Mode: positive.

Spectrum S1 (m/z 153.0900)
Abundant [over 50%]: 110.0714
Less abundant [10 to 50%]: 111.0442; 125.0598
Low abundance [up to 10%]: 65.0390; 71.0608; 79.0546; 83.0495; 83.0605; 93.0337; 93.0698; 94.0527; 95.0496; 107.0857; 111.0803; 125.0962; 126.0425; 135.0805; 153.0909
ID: Ion C9H13O2+, likely [M+H]+ of C9H12O2; structure open. RT = 0.2 min

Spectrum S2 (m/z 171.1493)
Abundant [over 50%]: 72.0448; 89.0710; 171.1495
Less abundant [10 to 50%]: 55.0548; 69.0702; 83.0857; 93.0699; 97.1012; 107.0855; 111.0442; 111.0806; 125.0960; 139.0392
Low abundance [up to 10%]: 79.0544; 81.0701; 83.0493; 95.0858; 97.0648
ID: Tentatively 3-Cyclohexyl-1,1-dimethylurea, CN(C)C(=O)NC1CCCCC1 (C9H18N2O, [M+H]+). Estimated probability 0.52. RT = 0.2 min.
Chance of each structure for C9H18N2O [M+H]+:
  3-Cyclohexyl-1,1-dimethylurea, CN(C)C(=O)NC1CCCCC1 52%
  N,N,4,4,6-pentamethyl-5,6-dihydro-1,3-oxazin-2-amine, CC1CC(C)(C)N=C(N(C)C)O1 4%
  not listed 44%
Annotated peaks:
  171.1495 C9H19N2O+ precursor
  111.0806 C7H11O+
  107.0855 C8H11+
  97.1012 C7H13+
  97.0648 C6H9O+
  95.0858 C7H11+
  93.0699 C7H9+
  89.0710 C3H9N2O+
  83.0857 C6H11+
  83.0493 C5H7O+
  81.0701 C6H9+
  79.0544 C6H7+
  72.0448 C3H6NO+
  69.0702 C5H9+
  55.0548 C4H7+

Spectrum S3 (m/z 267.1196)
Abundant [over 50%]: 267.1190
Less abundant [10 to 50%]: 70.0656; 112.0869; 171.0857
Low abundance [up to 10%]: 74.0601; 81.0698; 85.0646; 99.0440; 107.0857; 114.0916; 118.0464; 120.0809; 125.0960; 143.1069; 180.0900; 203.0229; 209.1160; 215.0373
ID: Fragments with one fitting formula: 143.1069 C8H15O2+, 112.0869 C5H10N3+, 107.0857 C8H11+, 81.0698 C6H9+, 74.0601 C3H8NO+, 70.0656 C4H8N+. RT = 0.9 min

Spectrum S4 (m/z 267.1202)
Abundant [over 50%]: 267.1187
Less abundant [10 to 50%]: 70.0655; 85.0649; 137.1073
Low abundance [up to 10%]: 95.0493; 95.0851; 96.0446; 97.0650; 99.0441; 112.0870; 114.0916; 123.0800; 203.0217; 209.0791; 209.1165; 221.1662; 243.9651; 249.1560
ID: Fragments with one fitting formula: 137.1073 C8H13N2+, 114.0916 C6H12NO+, 112.0870 C5H10N3+, 97.0650 C6H9O+, 96.0446 C5H6NO+, 95.0851 C7H11+, 95.0493 C6H7O+, 85.0649 C5H9O+, 70.0655 C4H8N+. Formula candidates: C10H15N6O3+ (78% of fragment height). RT = 0.7 min

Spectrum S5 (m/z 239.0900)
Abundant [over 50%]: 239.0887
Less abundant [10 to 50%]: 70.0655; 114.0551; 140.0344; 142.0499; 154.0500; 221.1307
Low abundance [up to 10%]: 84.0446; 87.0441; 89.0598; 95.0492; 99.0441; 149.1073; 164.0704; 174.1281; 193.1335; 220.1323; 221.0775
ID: Fragments with one fitting formula: 114.0551 C5H8NO2+, 89.0598 C4H9O2+, 87.0441 C4H7O2+, 84.0446 C4H6NO+, 70.0655 C4H8N+. Formula candidates: C6H16N4O4P+ (64% of fragment height). RT = 0.7 min

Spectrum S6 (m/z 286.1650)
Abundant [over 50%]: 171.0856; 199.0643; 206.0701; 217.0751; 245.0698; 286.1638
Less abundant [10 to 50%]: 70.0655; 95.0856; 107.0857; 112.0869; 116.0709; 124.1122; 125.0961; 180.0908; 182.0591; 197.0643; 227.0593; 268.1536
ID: Losses from the precursor: C6H10O5 to 124.1122. Fragments with one fitting formula: 124.1122 C8H14N+, 116.0709 C5H10NO2+, 112.0869 C5H10N3+, 107.0857 C8H11+, 95.0856 C7H11+, 70.0655 C4H8N+. RT = 0.9 min

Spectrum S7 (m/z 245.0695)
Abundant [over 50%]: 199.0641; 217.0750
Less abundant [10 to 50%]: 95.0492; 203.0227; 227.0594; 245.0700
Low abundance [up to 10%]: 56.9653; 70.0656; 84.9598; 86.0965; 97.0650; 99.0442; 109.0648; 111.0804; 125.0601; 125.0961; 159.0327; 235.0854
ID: Reads as metal adduct ion. Estimated probability 0.62. RT = 0.8 min

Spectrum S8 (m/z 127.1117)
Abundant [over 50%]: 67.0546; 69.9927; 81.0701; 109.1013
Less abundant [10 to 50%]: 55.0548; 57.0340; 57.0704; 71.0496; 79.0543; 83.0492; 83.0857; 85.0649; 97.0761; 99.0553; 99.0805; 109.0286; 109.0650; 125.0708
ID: Ion C8H15O+, likely [M+H]+ of C8H14O; structure open. Estimated probability 0.85. RT = 0.2 min.
Chance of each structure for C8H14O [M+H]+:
  Oct-1-en-3-one, C=CC(=O)CCCCC 10%
  not listed 90%
Annotated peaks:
  109.1013 C8H13+
  99.0805 C6H11O+
  85.0649 C5H9O+
  83.0857 C6H11+
  83.0492 C5H7O+
  81.0701 C6H9+
  79.0543 C6H7+
  71.0496 C4H7O+
  67.0546 C5H7+
  57.0704 C4H9+
  57.0340 C3H5O+
  55.0548 C4H7+

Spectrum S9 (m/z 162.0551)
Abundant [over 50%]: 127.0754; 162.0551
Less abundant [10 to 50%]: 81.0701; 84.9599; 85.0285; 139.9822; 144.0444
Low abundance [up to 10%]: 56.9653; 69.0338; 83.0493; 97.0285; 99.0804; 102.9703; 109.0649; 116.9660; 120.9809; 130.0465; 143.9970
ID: Best ion formula, uncertain: C9H8NO2+. Possibly formed in the source. Some main peaks are unassigned, so the spectrum may be mixed. RT = 0.7 min

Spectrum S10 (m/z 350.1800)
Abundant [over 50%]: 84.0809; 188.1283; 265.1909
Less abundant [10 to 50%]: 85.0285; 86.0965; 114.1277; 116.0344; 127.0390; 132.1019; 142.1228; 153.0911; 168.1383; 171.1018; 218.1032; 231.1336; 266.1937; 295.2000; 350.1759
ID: Ion C15H28NO8+, likely [M+H]+ of C15H27NO8; structure open. Estimated probability 0.79. RT = 0.8 min.
Annotated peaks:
  218.1032 C9H16NO5+
  188.1283 C9H18NO3+
  171.1018 C9H15O3+
  168.1383 C10H18NO+
  153.0911 C9H13O2+
  142.1228 C8H16NO+
  132.1019 C6H14NO2+
  127.0390 C6H7O3+
  116.0344 C4H6NO3+
  114.1277 C7H16N+
  86.0965 C5H12N+
  85.0285 C4H5O2+
  84.0809 C5H10N+

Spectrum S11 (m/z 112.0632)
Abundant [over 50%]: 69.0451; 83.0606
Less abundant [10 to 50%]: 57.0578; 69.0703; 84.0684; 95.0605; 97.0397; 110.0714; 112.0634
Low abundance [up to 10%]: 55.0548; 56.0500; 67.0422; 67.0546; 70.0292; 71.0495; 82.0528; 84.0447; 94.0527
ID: Losses from the precursor: CO to 84.0684. Fragments with one fitting formula: 97.0397 C4H5N2O+, 95.0605 C5H7N2+, 83.0606 C4H7N2+, 69.0451 C3H5N2+, 67.0546 C5H7+, 56.0500 C3H6N+, 55.0548 C4H7+. RT = 0.3 min

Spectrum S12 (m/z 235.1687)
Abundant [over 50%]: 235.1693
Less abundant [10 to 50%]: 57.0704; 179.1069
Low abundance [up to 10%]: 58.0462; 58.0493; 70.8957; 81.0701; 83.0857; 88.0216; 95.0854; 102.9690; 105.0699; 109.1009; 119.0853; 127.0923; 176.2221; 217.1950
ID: [M+H]+ of C15H22O2; probably 3,5-Ditert-butyl-4-hydroxybenzaldehyde, CC(C)(C)c1cc(C=O)cc(C(C)(C)C)c1O or a near isomer. Estimated probability 0.79. RT = 0.5 min.
Chance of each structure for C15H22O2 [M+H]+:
  3,5-Ditert-butyl-4-hydroxybenzaldehyde, CC(C)(C)c1cc(C=O)cc(C(C)(C)C)c1O 48%
  3,5-Di-tert-butylsalicylaldehyde, CC(C)(C)c1cc(C=O)c(O)c(C(C)(C)C)c1 9%
  not listed 43%
Annotated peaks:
  235.1693 C15H23O2+ precursor
  179.1069 C11H15O2+
  119.0853 C9H11+
  109.1009 C8H13+
  105.0699 C8H9+
  95.0854 C7H11+
  83.0857 C6H11+
  81.0701 C6H9+
  57.0704 C4H9+

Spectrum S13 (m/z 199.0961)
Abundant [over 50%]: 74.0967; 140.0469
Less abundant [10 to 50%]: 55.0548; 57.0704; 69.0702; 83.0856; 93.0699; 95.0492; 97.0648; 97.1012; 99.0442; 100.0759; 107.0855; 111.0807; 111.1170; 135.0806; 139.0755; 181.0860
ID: Ion C10H15O4+, likely [M+H]+ of C10H14O4; structure open. Estimated probability 0.92. RT = 0.4 min.
Annotated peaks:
  181.0860 C10H13O3+
  140.0469 C7H8O3+•
  139.0755 C8H11O2+
  111.1170 C8H15+
  111.0807 C7H11O+
  107.0855 C8H11+
  99.0442 C5H7O2+
  97.1012 C7H13+
  97.0648 C6H9O+
  95.0492 C6H7O+
  93.0699 C7H9+
  83.0856 C6H11+
  69.0702 C5H9+
  57.0704 C4H9+
  55.0548 C4H7+

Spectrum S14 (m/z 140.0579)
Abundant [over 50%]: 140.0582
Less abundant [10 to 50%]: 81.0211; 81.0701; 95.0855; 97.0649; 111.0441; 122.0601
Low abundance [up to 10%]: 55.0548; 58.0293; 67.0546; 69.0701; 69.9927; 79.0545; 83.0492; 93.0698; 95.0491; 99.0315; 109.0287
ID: Fragments with one fitting formula: 109.0287 C6H5O2+, 79.0545 C6H7+, 67.0546 C5H7+. RT = 0.2 min

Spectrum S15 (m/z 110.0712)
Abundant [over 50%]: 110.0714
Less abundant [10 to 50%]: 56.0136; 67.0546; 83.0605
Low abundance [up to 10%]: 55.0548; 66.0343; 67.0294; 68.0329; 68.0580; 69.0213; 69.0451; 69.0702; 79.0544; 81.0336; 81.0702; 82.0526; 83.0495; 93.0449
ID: Ion C5H8N3+, likely [M+H]+ of C5H7N3; structure open. RT = 0.4 min

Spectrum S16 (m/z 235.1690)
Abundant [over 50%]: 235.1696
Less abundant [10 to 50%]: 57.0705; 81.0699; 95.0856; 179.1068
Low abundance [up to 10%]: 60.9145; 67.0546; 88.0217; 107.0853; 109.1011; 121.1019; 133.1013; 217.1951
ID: [M+H]+ of C15H22O2; probably 3,5-Ditert-butyl-4-hydroxybenzaldehyde, CC(C)(C)c1cc(C=O)cc(C(C)(C)C)c1O or a near isomer. Estimated probability 0.79. RT = 0.1 min.
Chance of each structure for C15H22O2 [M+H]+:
  3,5-Ditert-butyl-4-hydroxybenzaldehyde, CC(C)(C)c1cc(C=O)cc(C(C)(C)C)c1O 49%
  3,5-Di-tert-butylsalicylaldehyde, CC(C)(C)c1cc(C=O)c(O)c(C(C)(C)C)c1 9%
  not listed 42%
Annotated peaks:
  235.1696 C15H23O2+ precursor
  179.1068 C11H15O2+
  109.1011 C8H13+
  107.0853 C8H11+
  95.0856 C7H11+
  81.0699 C6H9+
  67.0546 C5H7+
  57.0705 C4H9+

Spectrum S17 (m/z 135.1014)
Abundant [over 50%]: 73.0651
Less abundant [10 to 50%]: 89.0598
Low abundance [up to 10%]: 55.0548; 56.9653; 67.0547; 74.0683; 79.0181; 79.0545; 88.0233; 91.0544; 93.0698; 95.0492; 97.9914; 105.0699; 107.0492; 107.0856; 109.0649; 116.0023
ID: Ion C6H15O3+, likely [M+H]+ of C6H14O3; structure open. A better scan would help confirm this. Estimated probability 0.91. RT = 0.9 min.
Chance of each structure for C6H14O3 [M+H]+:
  2-(2-Ethoxyethoxy)ethanol, CCOCCOCCO 47%
  2-(1-ethoxyethoxy)ethanol, CCOC(C)OCCO 3%
  not listed 50%
Annotated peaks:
  89.0598 C4H9O2+
  73.0651 C4H9O+

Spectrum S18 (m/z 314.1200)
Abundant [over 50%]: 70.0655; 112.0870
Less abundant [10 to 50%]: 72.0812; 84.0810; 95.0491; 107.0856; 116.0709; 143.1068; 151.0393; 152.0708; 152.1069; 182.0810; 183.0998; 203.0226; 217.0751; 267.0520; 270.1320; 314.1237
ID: Fragments with one fitting formula: 152.0708 C8H10NO2+, 143.1068 C8H15O2+, 116.0709 C5H10NO2+, 107.0856 C8H11+, 84.0810 C5H10N+, 72.0812 C4H10N+, 70.0655 C4H8N+. RT = 0.9 min

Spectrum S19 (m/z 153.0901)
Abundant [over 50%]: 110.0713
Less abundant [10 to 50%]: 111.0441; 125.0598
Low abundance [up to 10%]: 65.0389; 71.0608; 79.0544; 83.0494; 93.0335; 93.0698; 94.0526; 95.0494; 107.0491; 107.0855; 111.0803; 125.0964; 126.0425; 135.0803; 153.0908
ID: Ion C9H13O2+, likely [M+H]+ of C9H12O2; structure open. RT = 0.1 min

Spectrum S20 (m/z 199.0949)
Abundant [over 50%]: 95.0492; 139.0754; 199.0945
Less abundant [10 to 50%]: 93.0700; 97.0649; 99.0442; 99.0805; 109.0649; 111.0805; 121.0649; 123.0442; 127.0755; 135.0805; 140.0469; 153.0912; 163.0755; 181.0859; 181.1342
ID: Fragments with one fitting formula: 109.0649 C7H9O+, 99.0442 C5H7O2+, 97.0649 C6H9O+, 95.0492 C6H7O+, 93.0700 C7H9+. RT = 0.7 min

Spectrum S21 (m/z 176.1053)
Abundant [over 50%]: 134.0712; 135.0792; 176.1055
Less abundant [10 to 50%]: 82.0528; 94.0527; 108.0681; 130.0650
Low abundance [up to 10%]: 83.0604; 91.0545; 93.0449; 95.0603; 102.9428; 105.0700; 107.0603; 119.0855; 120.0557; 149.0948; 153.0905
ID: Fragments with one fitting formula: 134.0712 C7H8N3+, 130.0650 C9H8N+, 119.0855 C9H11+, 107.0603 C6H7N2+, 91.0545 C7H7+. RT = 0.3 min

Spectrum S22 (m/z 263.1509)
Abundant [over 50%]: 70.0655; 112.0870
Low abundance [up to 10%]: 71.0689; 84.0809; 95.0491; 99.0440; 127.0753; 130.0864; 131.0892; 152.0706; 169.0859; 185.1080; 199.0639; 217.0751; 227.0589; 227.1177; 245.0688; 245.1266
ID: Fragments with one fitting formula: 130.0864 C6H12NO2+, 112.0870 C5H10N3+, 70.0655 C4H8N+. RT = 0.8 min

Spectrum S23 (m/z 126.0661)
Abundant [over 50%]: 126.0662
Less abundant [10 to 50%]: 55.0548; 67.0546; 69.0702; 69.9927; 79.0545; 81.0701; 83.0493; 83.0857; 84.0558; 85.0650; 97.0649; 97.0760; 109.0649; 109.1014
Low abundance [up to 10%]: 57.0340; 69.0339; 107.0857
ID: The ion is C5H8N3O+. A better scan would help confirm this. RT = 0.3 min

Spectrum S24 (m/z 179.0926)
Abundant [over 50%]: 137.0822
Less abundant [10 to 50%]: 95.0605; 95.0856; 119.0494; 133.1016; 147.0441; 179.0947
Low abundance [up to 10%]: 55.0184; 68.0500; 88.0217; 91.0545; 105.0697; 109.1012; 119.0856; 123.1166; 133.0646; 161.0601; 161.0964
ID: Best ion formula, uncertain: C8H11N4O+. A better scan would help confirm this. Estimated probability 0.73. RT = 0.4 min.
Annotated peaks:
  179.0947 C8H11N4O+ precursor
  137.0822 C6H9N4+
  95.0605 C5H7N2+
  68.0500 C4H6N+
  55.0184 C3H3O+

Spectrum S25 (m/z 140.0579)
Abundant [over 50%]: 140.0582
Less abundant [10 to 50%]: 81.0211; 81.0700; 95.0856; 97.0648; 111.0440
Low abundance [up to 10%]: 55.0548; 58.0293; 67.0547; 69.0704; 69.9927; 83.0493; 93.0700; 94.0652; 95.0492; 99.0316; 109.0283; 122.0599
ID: Fragments with one fitting formula: 94.0652 C6H8N+, 83.0493 C5H7O+, 67.0547 C5H7+. RT = 0.1 min

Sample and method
Organism or sample type: Homo sapiens
Instrument: Q Exactive
Extract: ethanol-water (9:1)
Method: C18 positive ESI, Q Exactive
Material: feces
Clinical group: healthy
Project: Amerindians UrbanizationGradient
